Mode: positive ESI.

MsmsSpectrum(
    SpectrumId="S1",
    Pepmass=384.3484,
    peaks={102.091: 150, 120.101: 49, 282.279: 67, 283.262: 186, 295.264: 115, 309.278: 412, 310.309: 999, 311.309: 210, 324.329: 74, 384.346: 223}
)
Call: Ion C23H46NO3+, likely [M+H]+ of C23H45NO3; structure open. Estimated probability 0.77. Observed at 491 s.
Peak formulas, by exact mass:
  102.091 C5H12NO+
  120.101 C5H14NO2+
  282.279 C18H36NO+
  283.262 C18H35O2+
  295.264 C19H35O2+ (C4H11NO lost)
  309.278 C20H37O2+ (C3H9NO lost)
  310.309 C20H40NO+ (C3H6O2 lost)
  324.329 C21H42NO+ (C2H4O2 lost)
  384.346 precursor

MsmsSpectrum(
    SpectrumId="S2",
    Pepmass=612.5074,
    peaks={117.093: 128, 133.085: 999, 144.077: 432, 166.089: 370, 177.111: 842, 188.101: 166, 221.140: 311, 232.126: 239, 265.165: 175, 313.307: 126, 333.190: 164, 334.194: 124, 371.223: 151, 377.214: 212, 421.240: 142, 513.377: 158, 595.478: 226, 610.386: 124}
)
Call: Best ion formula, uncertain: C32H70NO9+. Estimated probability 0.71. Observed at 615 s.
Peak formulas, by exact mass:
  117.093 C6H13O2+
  265.165 C12H25O6+
  313.307 C20H41O2+
  333.190 C16H29O7+
  371.223 C16H35O9+
  595.478 C32H67O9+ (NH3 lost)

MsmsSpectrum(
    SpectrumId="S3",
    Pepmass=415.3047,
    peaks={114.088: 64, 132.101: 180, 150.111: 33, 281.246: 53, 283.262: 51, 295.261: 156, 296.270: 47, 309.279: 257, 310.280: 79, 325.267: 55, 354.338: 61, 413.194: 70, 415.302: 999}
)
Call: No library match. No formula scored well. Mass differences fit C5H8O4 to 283.262. Fragments with one fitting formula: 150.111 C6H16NO3+. Observed at 478 s.

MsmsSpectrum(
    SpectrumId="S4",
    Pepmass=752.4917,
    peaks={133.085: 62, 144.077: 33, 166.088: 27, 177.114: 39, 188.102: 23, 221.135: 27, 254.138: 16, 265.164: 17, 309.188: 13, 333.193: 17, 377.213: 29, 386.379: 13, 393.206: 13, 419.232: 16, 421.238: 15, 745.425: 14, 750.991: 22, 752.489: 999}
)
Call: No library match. Ranked ion formulas (unconfirmed): C41H70NO11+, score 0.16. Observed at 627 s.

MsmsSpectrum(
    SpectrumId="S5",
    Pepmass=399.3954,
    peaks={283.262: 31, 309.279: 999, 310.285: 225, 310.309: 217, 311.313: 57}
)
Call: Composition C24H51N2O2+; not identified further. This scan alone may not settle the call. Much of the strong signal is not assigned to this ion. Observed at 494 s.

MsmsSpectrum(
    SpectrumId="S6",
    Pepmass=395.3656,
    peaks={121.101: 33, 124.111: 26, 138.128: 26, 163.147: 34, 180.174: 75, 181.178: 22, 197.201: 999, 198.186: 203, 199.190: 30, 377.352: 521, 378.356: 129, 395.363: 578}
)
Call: Best ion formula, uncertain: C24H47N2O2+. Estimated probability 0.78. Observed at 428 s.
Peak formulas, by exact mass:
  180.174 C12H22N+
  197.201 C12H25N2+
  198.186 C12H24NO+
  377.352 C24H45N2O+ (H2O lost)
  395.363 precursor
Structure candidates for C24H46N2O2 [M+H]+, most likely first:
  1,14-diazacyclohexacosane-2,15-dione, O=C1CCCCCCCCCCCNC(=O)CCCCCCCCCCCN1, p=35%
  not listed, p=65%

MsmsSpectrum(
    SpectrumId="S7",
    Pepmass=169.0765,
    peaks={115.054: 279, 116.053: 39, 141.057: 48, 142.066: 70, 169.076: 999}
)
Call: Likely 5-Carboline, c1ccc2c(c1)[nH]c1ccncc12 or a close isomer (C11H8N2, [M+H]+). Estimated probability 0.75. Observed at 177 s.
Peak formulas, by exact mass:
  115.054 C9H7+ (C2H2N2 lost)
  142.066 C10H8N+ (HCN lost)
  169.076 precursor
Structure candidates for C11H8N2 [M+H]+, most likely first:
  Norharman, c1ccc2c(c1)[nH]c1cnccc12, p=30%
  5-Carboline, c1ccc2c(c1)[nH]c1ccncc12, p=5%
  not listed, p=65%

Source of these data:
Organism listed for the study: Homo sapiens
Instrument: maXis
Health: no asthma
Material: child mattress dust
Data set: Mattress Dust
Repository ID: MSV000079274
